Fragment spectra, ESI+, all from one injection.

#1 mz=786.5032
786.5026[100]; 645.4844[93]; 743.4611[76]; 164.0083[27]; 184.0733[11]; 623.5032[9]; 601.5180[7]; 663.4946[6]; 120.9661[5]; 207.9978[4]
The ion is C43H74NNaO8P+. Likely class: Glycerophospholipids. This scan alone may not settle the call. (p = 0.96). RT = 7.1 min Collision energy 23.
Assigned peaks: 164.0083: C2H8NNaO4P+ | 207.9978: C3H8NNaO6P+ | 623.5032: C41H67O4+ | 645.4844: C41H66NaO4+ | 743.4611: C41H69NaO8P+ | 786.5026: precursor

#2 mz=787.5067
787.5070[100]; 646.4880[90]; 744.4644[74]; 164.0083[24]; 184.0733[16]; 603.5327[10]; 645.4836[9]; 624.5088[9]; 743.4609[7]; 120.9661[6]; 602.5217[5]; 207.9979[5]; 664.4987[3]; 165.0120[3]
The ion is C43H74NNaO8P+. What was isolated is the M+1 isotope of that ion. RT = 7.1 min Collision energy 23.

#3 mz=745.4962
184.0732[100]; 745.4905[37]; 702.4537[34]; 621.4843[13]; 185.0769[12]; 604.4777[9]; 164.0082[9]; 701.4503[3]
The ion is C41H72NNaO7P+. Likely class: Glycerophospholipids. What was isolated is the M+1 isotope of that ion. (p = 0.94) The spectrum may be mixed. RT = 7.2 min Collision energy 23.

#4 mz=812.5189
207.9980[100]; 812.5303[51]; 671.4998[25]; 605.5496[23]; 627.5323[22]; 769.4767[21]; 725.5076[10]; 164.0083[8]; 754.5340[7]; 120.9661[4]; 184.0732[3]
Ion formula probably C45H76NNaO8P+. (p = 0.54) The spectrum may be mixed. RT = 7.2 min Collision energy 23.
Assigned peaks: 164.0083: C2H8NNaO4P+ | 207.9980: C3H8NNaO6P+ | 627.5323: C39H72NaO4+ | 671.4998: C43H68NaO4+ | 769.4767: C43H71NaO8P+

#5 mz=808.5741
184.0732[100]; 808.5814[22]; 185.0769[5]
Probably PC 38:6, C46H80NO8P, as [M+H]+. What was isolated is the M+2 isotope of that ion. (p = 0.85) The spectrum may be mixed. RT = 7.2 min Collision energy 23.

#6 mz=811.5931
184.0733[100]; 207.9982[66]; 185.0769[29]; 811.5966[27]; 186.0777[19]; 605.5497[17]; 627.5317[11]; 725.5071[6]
Ion formula probably C45H84N2O8P+. Another ion of the same compound would help confirm this. RT = 7.3 min Collision energy 23.

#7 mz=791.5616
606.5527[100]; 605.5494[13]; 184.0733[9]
Ion formula probably C42H81NO10P+. What was isolated is the M+1 isotope of that ion. RT = 7.3 min Collision energy 23.

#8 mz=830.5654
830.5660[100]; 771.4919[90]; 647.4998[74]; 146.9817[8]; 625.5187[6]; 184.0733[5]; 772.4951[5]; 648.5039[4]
Ion C46H82NNaO8P+, likely [M+Na]+ of C46H82NO8P; structure open. Likely class: Glycerophospholipids. (p = 0.75). RT = 7.3 min Collision energy 23.
Assigned peaks: 146.9817: C2H5NaO4P+ | 625.5187: C41H69O4+ | 771.4919: C43H73NaO8P+ | 830.5660: precursor

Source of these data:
Species: Homo sapiens
Instrument: Thermo Orbitrap Exploris 240
Study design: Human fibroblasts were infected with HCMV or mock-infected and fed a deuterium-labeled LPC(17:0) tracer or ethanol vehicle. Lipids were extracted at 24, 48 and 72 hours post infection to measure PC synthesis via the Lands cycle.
Time: 24 hours post infection
Treatment: mock infection
Strain: HFF-hTERT fibroblasts
Material: cultured fibroblast cells
This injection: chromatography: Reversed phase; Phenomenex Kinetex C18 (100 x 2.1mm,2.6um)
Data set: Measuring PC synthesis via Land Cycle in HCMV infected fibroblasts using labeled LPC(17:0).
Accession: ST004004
